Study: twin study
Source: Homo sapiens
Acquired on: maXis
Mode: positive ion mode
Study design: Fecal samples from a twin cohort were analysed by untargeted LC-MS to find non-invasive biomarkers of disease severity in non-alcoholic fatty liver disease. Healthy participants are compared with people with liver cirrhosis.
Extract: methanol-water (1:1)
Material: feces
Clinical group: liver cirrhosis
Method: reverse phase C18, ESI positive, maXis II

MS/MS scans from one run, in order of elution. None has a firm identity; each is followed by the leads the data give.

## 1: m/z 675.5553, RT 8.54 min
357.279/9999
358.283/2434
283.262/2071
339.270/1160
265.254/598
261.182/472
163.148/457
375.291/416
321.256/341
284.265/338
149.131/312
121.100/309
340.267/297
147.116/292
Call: C42H75O6+; most likely C42H74O6 as [M+H]+. No structure assigned. Likely class: Steroids and steroid derivatives.
Peaks: 357.279 C24H37O2+ | 283.262 C18H35O2+ | 163.148 C12H19+
Chance of each structure for C42H74O6 [M+H]+: CCCCCCC(O)CCCCCCCCCCC(=O)OC1CCC2(C)C(CCC3C2CC(O)C2(C)C(C(C)CCC(=O)O)CCC32)C1 (in silico) (0.08) | CCCCCCC(O)CCCCCCCCCCC(=O)OC1CCC2(C)C(C1)CC(O)C1C2CCC2(C)C(C(C)CCC(=O)O)CCC12 (in silico) (0.06) | other (0.86)

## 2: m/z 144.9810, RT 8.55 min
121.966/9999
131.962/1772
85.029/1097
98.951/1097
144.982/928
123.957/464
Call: Reads as inorganic or metal-containing ion.

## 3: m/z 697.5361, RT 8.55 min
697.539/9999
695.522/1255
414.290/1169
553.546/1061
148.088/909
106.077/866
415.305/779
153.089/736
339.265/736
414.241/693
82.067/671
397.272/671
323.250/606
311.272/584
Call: Best ion formula, uncertain: C42H74NaO6+. This ion alone may not settle the call.

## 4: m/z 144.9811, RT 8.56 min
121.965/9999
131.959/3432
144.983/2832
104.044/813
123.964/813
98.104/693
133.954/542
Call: Reads as inorganic or metal-containing ion.

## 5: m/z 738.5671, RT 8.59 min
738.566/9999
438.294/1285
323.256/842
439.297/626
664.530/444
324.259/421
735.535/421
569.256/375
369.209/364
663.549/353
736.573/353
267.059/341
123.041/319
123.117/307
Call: Best ion formula, uncertain: C44H77NNaO6+. This ion alone may not settle the call.

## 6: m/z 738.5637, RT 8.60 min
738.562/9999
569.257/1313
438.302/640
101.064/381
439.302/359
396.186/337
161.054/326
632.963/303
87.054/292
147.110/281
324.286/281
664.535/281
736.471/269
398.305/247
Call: Best ion formula, uncertain: C44H77NNaO6+. This ion alone may not settle the call.

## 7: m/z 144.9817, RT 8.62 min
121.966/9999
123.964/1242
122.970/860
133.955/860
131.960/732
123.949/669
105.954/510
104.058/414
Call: Reads as inorganic or metal-containing ion.

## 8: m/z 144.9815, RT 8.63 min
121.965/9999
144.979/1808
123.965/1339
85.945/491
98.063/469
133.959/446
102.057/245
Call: Reads as inorganic or metal-containing ion.

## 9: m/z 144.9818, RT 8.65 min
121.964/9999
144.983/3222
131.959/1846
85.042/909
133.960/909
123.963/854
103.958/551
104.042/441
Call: Reads as inorganic or metal-containing ion.

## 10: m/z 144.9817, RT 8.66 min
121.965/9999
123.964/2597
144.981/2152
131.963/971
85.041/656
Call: Reads as inorganic or metal-containing ion.

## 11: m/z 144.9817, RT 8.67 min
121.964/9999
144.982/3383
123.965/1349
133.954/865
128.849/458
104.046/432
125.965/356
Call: Ion formula C2H7ClO3P+; adduct and structure open. This scan alone may not settle the call. Much of the strong signal is not assigned to this ion.

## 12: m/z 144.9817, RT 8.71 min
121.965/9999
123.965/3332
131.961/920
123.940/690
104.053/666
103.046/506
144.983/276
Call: Reads as inorganic or metal-containing ion.

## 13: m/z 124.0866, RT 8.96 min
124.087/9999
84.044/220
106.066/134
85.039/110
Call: Best ion formula, uncertain: C6H10N3+.

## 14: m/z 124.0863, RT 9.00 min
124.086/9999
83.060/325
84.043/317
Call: Ion formula C6H10N3+; adduct and structure open. Likely class: Diazines. This scan alone may not settle the call.
Peaks: 124.086 C6H10N3+ (precursor) | 83.060 C4H7N2+ (loss of C2H3N)

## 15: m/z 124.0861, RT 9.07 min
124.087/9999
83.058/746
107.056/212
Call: Ion formula C6H10N3+; adduct and structure open. This scan alone may not settle the call.

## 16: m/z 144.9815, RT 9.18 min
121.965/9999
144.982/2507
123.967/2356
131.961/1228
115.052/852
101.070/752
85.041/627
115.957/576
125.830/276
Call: Reads as inorganic or metal-containing ion.

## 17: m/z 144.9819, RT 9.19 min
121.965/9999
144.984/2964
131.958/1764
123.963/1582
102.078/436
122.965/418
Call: Reads as inorganic or metal-containing ion.

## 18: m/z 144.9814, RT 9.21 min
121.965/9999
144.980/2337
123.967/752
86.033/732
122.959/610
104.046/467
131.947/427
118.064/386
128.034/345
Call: C2H7ClO3P+; most likely C2H6ClO3P as [M+H]+. No structure assigned. Much of the strong signal is not assigned to this ion.

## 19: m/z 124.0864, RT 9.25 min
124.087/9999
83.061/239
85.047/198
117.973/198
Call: Ion formula C6H10N3+; adduct and structure open. This scan alone may not settle the call.

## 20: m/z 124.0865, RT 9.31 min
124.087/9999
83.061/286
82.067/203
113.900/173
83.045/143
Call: Best ion formula, uncertain: C6H10N3+.

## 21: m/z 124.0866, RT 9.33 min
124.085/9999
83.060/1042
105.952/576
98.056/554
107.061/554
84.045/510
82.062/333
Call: Ion formula C6H10N3+; adduct and structure open.

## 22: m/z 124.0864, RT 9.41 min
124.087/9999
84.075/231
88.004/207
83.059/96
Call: Ion formula C6H10N3+; adduct and structure open. This scan alone may not settle the call.

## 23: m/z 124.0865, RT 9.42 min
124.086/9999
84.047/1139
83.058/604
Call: Ion formula C6H10N3+; adduct and structure open. This scan alone may not settle the call.

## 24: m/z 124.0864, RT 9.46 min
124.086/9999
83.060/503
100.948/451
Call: Ion formula C6H10N3+; adduct and structure open. This scan alone may not settle the call.
Peaks: 124.086 C6H10N3+ (precursor) | 83.060 C4H7N2+ (loss of C2H3N)

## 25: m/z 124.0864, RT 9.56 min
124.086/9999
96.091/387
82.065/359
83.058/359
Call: Ion formula C6H10N3+; adduct and structure open. This scan alone may not settle the call.

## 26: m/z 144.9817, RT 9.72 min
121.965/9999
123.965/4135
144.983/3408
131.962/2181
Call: Reads as inorganic or metal-containing ion.

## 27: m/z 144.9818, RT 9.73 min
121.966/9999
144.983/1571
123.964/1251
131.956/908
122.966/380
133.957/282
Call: Reads as inorganic or metal-containing ion.

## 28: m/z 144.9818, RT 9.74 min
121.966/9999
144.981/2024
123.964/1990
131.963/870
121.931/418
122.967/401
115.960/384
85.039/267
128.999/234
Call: Reads as inorganic or metal-containing ion.

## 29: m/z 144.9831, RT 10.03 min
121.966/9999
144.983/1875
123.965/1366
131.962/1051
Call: Best ion formula, uncertain: C5H2N2NaS+. This spectrum alone may not be enough to confirm it. Much of the strong signal is not assigned to this ion.
